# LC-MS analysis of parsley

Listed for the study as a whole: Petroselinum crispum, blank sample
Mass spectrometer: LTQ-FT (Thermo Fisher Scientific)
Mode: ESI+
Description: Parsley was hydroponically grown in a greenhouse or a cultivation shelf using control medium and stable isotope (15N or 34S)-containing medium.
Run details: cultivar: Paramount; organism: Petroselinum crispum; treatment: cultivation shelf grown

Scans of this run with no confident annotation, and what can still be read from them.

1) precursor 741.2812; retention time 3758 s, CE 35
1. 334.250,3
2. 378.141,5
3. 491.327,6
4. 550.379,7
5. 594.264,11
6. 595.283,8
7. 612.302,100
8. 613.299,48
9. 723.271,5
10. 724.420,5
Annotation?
Formula candidates: C32H45N4O16+, score 0.17. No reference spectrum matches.

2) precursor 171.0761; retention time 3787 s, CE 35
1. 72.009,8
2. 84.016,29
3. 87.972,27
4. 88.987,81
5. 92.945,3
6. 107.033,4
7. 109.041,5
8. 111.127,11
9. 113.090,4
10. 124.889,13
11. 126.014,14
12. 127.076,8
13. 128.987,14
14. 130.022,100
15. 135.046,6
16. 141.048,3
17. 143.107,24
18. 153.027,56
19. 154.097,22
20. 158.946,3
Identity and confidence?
Formula: undetermined. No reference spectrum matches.

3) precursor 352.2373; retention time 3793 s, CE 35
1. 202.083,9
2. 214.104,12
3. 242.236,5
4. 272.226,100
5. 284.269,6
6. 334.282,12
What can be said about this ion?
Formula candidates: C22H30N3O+, score 0.14. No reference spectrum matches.

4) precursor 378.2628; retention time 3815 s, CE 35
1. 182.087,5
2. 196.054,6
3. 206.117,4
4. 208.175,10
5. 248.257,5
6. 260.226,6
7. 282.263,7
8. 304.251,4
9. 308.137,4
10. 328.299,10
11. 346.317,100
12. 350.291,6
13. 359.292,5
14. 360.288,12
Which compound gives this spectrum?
Best ion formula, uncertain: C22H36NO4+. This scan alone may not settle the call. Much of the strong signal is not assigned to this ion.

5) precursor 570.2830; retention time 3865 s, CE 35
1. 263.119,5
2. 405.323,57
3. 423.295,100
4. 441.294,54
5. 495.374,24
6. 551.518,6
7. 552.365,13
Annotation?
Formula candidates: C28H45NO9P+, score 0.53. Top candidate: [M+H]+ of C28H44NO9P. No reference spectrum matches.

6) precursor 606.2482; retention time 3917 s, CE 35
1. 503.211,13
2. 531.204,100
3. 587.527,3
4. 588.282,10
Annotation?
Formula candidates: C37H36NO7+, score 0.19; C29H40N3O9S+, score 0.10. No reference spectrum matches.

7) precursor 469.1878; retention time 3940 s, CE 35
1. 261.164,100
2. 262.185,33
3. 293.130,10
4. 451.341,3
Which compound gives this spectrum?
Formula candidates: C22H28F3N4O2S+, score 0.27. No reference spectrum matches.

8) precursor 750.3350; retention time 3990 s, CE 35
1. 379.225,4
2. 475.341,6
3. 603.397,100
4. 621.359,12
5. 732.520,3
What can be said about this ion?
Formula candidates: C32H59NNaO13P2+, score 0.21. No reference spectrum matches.

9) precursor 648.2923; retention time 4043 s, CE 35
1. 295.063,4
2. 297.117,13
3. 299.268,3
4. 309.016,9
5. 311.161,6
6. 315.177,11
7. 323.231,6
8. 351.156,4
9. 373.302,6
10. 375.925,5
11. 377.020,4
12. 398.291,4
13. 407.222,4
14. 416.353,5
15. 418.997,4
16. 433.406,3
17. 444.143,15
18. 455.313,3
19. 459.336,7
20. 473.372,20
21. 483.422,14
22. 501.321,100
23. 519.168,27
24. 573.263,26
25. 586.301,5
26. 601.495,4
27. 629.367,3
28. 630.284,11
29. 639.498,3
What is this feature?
Precursor loses H2O to 630.284. Formula candidates: C30H47N3NaO9S+, score 0.25. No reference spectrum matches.

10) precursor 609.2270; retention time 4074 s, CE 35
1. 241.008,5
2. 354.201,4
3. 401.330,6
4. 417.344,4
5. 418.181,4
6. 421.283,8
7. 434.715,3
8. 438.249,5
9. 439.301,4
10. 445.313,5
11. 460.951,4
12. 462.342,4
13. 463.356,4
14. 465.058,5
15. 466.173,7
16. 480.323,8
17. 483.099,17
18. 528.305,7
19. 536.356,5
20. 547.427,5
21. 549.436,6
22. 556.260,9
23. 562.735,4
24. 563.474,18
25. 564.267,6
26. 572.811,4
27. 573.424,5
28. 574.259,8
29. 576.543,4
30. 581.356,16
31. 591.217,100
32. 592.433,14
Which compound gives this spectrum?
Precursor loses H2O to 591.217. Formula candidates: C28H37N2O13+, score 0.45. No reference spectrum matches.

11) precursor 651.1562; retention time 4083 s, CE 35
1. 184.135,5
2. 271.170,100 "C18H23O2+"
3. 403.212,4
4. 433.094,4
5. 519.159,61
6. 565.148,5
7. 632.336,4
8. 633.451,7
Which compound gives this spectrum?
Ion formula C29H31O17+; adduct and structure open. This scan alone may not settle the call.

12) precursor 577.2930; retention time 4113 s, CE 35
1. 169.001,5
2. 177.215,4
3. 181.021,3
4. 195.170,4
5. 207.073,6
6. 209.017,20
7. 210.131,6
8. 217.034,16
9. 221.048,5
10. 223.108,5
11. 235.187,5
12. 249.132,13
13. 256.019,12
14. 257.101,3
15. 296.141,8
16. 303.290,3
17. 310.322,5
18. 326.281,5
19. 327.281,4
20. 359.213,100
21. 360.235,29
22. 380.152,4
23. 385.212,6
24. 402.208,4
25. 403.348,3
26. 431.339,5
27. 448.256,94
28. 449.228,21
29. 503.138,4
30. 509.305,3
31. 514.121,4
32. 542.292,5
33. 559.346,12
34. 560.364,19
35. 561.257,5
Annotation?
Formula candidates: C30H45N2O7S+, score 0.20. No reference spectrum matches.

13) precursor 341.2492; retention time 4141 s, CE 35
1. 135.044,3
2. 247.242,4
3. 323.237,100 "C20H32FO2+ (H2O lost)"
Identity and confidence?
[M+H]+ of C20H33FO3; best candidate, uncertain: CC1(O)CCC2C3CCC4CC(O)CCC4(C)C3(F)C(O)CC21C.

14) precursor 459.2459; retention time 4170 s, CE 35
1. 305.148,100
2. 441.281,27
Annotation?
Formula candidates: C23H36N2NaO6+, score 0.29. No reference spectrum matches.

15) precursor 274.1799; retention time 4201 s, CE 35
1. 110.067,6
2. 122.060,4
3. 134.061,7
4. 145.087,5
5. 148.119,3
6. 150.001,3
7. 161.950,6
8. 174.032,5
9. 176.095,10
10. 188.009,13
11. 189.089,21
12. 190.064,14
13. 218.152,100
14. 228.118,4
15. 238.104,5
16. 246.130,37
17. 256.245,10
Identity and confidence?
Best ion formula, uncertain: C17H24NO2+. Much of the strong signal is not assigned to this ion.
